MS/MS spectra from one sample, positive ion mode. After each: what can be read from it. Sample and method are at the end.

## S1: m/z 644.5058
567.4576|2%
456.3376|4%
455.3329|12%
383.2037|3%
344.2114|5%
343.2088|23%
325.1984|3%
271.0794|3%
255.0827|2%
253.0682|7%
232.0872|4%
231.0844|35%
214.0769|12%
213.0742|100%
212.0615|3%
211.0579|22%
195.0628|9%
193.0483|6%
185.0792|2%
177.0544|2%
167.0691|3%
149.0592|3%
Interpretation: Ion C36H70NO8+, likely [M+NH4]+ of C36H66O8; structure open. Observed at 987 s.

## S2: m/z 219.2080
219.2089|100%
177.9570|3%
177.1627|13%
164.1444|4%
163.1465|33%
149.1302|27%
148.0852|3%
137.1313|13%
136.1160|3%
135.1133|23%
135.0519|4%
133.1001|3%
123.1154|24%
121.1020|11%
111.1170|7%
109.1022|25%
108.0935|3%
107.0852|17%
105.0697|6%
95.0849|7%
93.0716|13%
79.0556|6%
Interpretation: Mass differences fit C3H6 to 177.1627, C4H8 to 163.1465. The ion is C16H27+. This scan alone may not settle the call. Observed at 987 s.

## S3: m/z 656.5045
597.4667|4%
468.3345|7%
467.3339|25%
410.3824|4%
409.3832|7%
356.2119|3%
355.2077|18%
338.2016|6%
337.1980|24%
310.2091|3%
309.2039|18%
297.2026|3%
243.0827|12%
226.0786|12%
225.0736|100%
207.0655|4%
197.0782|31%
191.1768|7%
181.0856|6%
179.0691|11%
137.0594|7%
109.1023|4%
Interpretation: Ion formula probably C37H70NO8+. This scan alone may not settle the call. Observed at 991 s.

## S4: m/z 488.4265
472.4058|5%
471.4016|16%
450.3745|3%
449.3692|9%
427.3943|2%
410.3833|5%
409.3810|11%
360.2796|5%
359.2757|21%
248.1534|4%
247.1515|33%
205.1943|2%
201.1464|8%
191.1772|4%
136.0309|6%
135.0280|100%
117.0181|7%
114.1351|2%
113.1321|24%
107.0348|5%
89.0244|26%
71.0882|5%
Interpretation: Mass differences fit NH3 to 471.4016. Ion C28H58NO5+, likely [M+NH4]+ of C28H54O5; structure open. This scan alone may not settle the call. Observed at 1000 s.

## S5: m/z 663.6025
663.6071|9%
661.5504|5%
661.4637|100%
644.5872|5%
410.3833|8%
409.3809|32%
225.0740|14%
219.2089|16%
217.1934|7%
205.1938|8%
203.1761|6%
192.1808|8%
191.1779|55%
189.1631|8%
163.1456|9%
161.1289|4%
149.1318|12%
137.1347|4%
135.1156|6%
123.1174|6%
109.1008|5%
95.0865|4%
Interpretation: Ion formula probably C46H79O2+. Another ion of the same compound would help confirm this. Observed at 1008 s.

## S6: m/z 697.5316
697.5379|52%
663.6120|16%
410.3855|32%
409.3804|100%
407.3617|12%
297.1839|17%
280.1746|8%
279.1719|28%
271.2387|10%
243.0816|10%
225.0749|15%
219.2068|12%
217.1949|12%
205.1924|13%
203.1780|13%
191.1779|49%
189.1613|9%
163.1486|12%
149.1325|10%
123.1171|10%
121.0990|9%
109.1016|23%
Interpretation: Ion formula probably C39H73N2O8+. Another ion of the same compound would help confirm this. Observed at 1009 s.

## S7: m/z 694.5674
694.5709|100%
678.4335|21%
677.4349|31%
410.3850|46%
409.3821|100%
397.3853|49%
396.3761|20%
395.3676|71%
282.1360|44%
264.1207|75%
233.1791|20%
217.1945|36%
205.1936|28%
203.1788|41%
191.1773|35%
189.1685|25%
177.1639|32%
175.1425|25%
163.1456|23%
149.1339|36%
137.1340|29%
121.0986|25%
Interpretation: By mass alone: 149.1339 C11H17+, 137.1340 C10H17+. No formula scored well. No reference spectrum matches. Observed at 1014 s.

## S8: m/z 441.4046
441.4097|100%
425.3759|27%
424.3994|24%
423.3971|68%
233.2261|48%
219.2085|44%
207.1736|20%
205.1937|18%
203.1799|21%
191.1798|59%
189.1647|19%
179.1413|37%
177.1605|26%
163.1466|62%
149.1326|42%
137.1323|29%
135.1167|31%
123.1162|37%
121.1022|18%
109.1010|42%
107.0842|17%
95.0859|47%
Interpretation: Ion C31H53O+, likely [M+H]+ of C31H52O; structure open. This scan alone may not settle the call. Observed at 1017 s.

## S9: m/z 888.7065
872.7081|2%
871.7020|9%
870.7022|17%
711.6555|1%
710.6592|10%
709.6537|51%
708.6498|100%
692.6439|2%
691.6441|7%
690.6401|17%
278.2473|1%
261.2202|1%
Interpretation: Probably HexCer 44:1;O5, C50H97NO11, as [M+H]+. Observed at 1018 s.

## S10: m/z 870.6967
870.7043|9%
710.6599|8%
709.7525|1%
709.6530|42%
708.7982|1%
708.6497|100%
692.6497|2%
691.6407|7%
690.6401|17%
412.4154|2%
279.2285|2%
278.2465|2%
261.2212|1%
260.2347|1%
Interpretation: Mass differences fit C6H10O5 to 708.6497. Ion C50H96NO10+, likely [M+H]+ of C50H95NO10; structure open. Observed at 1018 s.

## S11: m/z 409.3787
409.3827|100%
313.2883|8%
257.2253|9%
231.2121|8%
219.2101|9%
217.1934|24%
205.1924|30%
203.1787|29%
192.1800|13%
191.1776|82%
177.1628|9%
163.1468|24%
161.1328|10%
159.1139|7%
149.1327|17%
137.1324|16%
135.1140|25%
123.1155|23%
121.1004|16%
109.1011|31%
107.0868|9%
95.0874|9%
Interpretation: The ion is C30H49+. This scan alone may not settle the call. Observed at 1019 s.
Ranked candidates for C30H52O2 [M+H-2H2O]+: Dammarenediol II, CC(C)=CCCC(C)(O)C1CCC2(C)C1CCC1C3(C)CCC(O)C(C)(C)C3CCC12C (0.13); other (0.87)

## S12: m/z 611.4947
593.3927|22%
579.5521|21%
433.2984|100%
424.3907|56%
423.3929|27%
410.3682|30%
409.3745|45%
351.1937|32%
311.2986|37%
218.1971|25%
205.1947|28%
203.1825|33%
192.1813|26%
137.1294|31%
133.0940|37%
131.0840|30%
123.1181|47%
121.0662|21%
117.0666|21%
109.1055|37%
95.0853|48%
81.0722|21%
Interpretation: Ion formula probably C35H67N2O6+. Another ion of the same compound would help confirm this. Observed at 1031 s.

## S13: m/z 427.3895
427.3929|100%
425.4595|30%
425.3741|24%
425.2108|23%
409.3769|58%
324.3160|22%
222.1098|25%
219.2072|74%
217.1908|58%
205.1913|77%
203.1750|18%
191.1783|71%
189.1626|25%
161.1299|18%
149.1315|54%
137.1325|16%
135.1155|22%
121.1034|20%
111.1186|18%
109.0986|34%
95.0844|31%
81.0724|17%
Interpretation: Mass differences fit H2O to 409.3769. Ion formula probably C30H51O+. This scan alone may not settle the call. Much of the strong signal is not assigned to this ion. Observed at 1034 s.

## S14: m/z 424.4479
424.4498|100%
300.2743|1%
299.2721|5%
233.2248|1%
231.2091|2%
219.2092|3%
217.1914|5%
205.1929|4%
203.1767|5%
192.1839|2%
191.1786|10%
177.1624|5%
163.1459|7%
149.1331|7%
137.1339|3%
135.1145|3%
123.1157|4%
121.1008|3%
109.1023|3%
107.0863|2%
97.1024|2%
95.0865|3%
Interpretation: By mass alone: 149.1331 C11H17+, 137.1339 C10H17+, 109.1023 C8H13+, 107.0863 C8H11+, 97.1024 C7H13+, 95.0865 C7H11+. Tentative formulas, best first: C28H58NO+, score 0.39. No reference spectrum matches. Observed at 1038 s.

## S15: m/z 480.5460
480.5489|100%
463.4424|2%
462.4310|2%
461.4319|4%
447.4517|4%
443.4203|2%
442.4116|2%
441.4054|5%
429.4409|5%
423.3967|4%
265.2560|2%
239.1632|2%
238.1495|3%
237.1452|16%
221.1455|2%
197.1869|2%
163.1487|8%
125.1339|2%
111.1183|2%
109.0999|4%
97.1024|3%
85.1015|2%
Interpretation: By mass alone: 163.1487 C12H19+, 125.1339 C9H17+, 111.1183 C8H15+, 97.1024 C7H13+, 85.1015 C6H13+. No formula scored well. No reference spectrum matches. Observed at 1039 s.

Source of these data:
Source given for the study: eudicotyledons
Instrument: Maxis II q-TOF
Preparation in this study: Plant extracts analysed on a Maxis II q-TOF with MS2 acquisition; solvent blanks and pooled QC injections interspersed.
Material: stem
Dataset: Various plant parts
MassIVE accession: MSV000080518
